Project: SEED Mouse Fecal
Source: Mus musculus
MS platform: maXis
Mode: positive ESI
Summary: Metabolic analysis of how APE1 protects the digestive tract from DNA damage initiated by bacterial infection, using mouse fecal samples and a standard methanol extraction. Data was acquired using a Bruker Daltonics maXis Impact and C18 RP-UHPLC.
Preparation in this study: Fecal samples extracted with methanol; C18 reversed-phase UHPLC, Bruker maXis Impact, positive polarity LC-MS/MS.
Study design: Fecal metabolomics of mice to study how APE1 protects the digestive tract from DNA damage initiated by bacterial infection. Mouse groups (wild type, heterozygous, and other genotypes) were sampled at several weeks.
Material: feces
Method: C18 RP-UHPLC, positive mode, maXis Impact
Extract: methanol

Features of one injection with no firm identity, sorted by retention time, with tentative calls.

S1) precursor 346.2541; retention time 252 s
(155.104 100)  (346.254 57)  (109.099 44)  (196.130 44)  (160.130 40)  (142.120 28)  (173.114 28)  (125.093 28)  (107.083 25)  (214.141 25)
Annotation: No confident formula. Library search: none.

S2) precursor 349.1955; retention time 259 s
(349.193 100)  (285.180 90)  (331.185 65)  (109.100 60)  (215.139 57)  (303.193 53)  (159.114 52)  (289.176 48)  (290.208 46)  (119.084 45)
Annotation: Losses from the precursor: H2O to 331.185, CH2O2 to 303.193, C2H4O2 to 289.176, CH2O2 + H2O to 285.180. Tentative formulas, best first: C15H29N2O7+ (score 0.65, explains 85%); C18H30NaO5+ (score 0.13, explains 95%). If right, neutral C15H28N2O7, [M+H]+. If C15H29N2O7+: peaks explained: 331.185 C15H27N2O6+, 303.193 C14H27N2O5+, 285.180 C14H25N2O4+, 215.139 C10H19N2O3+, 159.114 C7H15N2O2+, 109.100 C8H13+. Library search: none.

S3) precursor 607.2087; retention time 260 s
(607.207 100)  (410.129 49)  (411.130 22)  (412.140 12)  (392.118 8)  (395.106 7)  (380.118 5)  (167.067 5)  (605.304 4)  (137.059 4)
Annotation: Tentative formulas, best first: C23H35N4O15+ (score 0.09, explains 96%). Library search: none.

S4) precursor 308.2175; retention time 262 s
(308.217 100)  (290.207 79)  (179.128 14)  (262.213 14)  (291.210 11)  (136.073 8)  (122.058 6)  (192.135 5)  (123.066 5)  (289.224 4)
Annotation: Losses from the precursor: H2O to 290.207, CH2O2 to 262.213. No confident formula. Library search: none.

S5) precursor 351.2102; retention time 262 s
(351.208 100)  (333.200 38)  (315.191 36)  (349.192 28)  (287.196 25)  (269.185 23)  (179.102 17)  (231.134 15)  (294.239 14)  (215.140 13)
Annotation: Losses from the precursor: H2O to 333.200, 2 H2O to 315.191, CH2O2 + H2O to 287.196. No confident formula. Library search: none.

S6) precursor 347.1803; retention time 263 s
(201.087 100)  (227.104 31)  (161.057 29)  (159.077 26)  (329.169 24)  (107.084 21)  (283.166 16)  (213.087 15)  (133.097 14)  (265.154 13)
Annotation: Losses from the precursor: H2O to 329.169, CH2O2 + H2O to 283.166. No confident formula. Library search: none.

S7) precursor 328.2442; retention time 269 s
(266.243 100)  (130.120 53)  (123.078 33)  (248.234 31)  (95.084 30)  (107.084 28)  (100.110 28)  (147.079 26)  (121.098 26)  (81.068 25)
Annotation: Small ions: 100.110 C6H14N+. No confident formula. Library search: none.

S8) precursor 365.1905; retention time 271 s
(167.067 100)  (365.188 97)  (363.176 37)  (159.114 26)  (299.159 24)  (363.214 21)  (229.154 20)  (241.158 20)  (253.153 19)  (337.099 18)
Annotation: No confident formula. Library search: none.

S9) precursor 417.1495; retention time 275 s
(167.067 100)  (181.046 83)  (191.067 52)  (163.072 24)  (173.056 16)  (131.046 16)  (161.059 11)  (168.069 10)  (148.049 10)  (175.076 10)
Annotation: No confident formula. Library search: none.

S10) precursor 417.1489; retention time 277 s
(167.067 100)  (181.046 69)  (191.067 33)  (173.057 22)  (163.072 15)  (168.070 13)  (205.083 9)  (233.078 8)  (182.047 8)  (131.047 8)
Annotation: Tentative formulas, best first: C15H26N2NaO10+ (score 0.10, explains 93%). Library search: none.

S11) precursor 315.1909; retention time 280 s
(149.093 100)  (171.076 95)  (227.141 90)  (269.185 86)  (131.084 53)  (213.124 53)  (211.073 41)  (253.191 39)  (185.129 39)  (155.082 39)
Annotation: Losses from the precursor: CH2O2 to 269.185. Ion formula probably C18H28NaO3+. Another ion of the same compound would help confirm this.

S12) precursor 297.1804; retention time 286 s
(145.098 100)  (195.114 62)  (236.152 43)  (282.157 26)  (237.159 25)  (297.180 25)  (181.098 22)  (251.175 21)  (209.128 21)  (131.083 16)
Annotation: Losses from the precursor: CH2O2 to 251.175, C2H4O2 to 237.159. Tentative formulas, best first: C15H25N2O4+ (score 0.88, explains 97%). If right, neutral C15H24N2O4, [M+H]+. If C15H25N2O4+: fragments: 237.159 C13H21N2O2+, 195.114 C10H15N2O2+, 145.098 C6H13N2O2+. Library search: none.

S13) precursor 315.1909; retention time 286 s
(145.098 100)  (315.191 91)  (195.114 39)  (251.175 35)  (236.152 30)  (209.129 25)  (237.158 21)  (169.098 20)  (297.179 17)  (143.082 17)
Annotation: Losses from the precursor: H2O to 297.179, CH2O2 + H2O to 251.175. Tentative formulas, best first: C15H27N2O5+ (score 0.87, explains 96%). If right, neutral C15H26N2O5, [M+H]+. If C15H27N2O5+: main product ions: 251.175 C14H23N2O2+, 237.158 C13H21N2O2+, 209.129 C11H17N2O2+, 195.114 C10H15N2O2+, 169.098 C8H13N2O2+, 145.098 C6H13N2O2+. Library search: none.

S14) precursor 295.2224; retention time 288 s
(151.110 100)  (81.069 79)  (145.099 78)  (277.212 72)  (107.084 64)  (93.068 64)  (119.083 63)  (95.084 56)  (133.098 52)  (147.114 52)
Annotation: Losses from the precursor: H2O to 277.212. No confident formula. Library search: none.

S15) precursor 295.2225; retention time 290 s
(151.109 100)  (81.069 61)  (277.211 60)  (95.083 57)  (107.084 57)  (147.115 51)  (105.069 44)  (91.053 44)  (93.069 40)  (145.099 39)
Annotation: Losses from the precursor: H2O to 277.211. Tentative formulas, best first: C13H31N2O5+ (score 0.10, explains 79%). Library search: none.

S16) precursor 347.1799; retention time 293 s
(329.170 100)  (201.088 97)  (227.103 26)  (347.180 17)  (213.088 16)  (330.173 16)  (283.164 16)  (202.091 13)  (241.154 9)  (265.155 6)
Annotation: Losses from the precursor: H2O to 329.170, CH2O2 + H2O to 283.164. No confident formula. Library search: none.

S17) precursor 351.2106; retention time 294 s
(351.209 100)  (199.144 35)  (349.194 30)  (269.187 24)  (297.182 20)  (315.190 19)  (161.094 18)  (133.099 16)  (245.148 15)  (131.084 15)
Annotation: Losses from the precursor: 2 H2O to 315.190. No confident formula. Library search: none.

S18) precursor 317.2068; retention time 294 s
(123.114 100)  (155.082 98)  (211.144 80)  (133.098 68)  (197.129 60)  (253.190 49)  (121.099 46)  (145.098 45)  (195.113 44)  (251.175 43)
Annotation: Losses from the precursor: CH2O2 + H2O to 253.190. Ion formula probably C15H29N2O5+. This spectrum alone may not be enough to confirm it.

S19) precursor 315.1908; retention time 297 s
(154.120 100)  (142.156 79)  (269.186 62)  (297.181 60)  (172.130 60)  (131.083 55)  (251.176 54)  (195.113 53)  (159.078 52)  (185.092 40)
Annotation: Losses from the precursor: H2O to 297.181, CH2O2 to 269.186, CH2O2 + H2O to 251.176. No confident formula. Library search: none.

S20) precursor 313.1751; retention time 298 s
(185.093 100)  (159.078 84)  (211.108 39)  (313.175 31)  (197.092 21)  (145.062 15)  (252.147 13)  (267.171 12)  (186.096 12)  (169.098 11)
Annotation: Losses from the precursor: CH2O2 to 267.171. Tentative formulas, best first: C15H25N2O5+ (score 0.87, explains 85%). If right, neutral C15H24N2O5, [M+H]+. If C15H25N2O5+: fragment formulas: 211.108 C10H15N2O3+, 197.092 C9H13N2O3+, 185.093 C8H13N2O3+, 159.078 C6H11N2O3+. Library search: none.

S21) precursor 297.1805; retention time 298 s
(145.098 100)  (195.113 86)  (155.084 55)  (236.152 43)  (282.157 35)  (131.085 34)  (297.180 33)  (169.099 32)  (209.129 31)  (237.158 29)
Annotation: Losses from the precursor: C2H4O2 to 237.158. No confident formula. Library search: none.

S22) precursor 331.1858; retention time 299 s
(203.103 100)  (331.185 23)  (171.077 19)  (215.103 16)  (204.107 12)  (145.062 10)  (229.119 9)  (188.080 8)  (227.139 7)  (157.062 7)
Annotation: Tentative formulas, best first: C15H27N2O6+ (score 0.80, explains 94%). If right, neutral C15H26N2O6, [M+H]+. If C15H27N2O6+: fragments: 215.103 C9H15N2O4+, 203.103 C8H15N2O4+, 171.077 C7H11N2O3+, 145.062 C5H9N2O3+. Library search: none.

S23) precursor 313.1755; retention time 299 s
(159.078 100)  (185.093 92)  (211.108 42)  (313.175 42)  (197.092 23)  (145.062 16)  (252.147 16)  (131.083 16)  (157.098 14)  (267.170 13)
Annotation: Losses from the precursor: CH2O2 to 267.170. Tentative formulas, best first: C15H25N2O5+ (score 0.81, explains 85%). If right, neutral C15H24N2O5, [M+H]+. If C15H25N2O5+: main product ions: 185.093 C8H13N2O3+, 159.078 C6H11N2O3+. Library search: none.

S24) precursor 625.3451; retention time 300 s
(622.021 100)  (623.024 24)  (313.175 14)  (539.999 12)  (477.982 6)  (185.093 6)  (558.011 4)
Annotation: Ion formula probably C40H49O6+. A better scan would help confirm this. Much of the strong signal is not assigned to this ion.

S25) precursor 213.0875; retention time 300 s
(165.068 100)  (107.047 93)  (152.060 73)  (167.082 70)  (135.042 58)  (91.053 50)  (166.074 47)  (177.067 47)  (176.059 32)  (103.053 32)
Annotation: Possibly a dimer of the ion at 107.047. Losses from the precursor: 2 H2O to 177.067, CH2O2 to 167.082, C6H6 to 135.042. No confident formula. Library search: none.

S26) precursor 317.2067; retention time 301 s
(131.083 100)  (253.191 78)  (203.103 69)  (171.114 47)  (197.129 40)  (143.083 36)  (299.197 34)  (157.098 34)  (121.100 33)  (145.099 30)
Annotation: Losses from the precursor: H2O to 299.197, CH2O2 + H2O to 253.191. Tentative formulas, best first: C15H29N2O5+ (score 0.69, explains 83%); C18H30NaO3+ (score 0.18, explains 100%). If right, neutral C15H28N2O5, [M+H]+. If C15H29N2O5+: peaks explained: 299.197 C15H27N2O4+, 253.191 C14H25N2O2+, 203.103 C8H15N2O4+, 197.129 C10H17N2O2+, 171.114 C8H15N2O2+, 131.083 C5H11N2O2+. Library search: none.

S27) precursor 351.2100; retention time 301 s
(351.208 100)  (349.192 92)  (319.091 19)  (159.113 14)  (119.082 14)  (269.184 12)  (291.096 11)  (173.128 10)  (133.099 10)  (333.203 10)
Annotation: Tentative formulas, best first: C19H31N2O2S+ (score 0.27, explains 67%). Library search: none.

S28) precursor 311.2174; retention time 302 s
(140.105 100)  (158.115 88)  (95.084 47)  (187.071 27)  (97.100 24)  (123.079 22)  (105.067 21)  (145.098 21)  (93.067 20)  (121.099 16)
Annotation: Small ions: 97.100 C7H13+. No confident formula. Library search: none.

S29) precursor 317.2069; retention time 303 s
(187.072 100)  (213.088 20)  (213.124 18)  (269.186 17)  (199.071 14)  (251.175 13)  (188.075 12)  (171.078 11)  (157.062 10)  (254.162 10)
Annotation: Tentative formulas, best first: C18H30NaO3+ (score 0.11, explains 76%). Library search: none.

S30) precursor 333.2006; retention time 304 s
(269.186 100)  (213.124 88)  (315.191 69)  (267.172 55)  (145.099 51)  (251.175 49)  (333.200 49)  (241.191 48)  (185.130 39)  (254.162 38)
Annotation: Losses from the precursor: H2O to 315.191, CH2O2 + H2O to 269.186. Ion formula probably C18H30NaO4+. This spectrum alone may not be enough to confirm it.
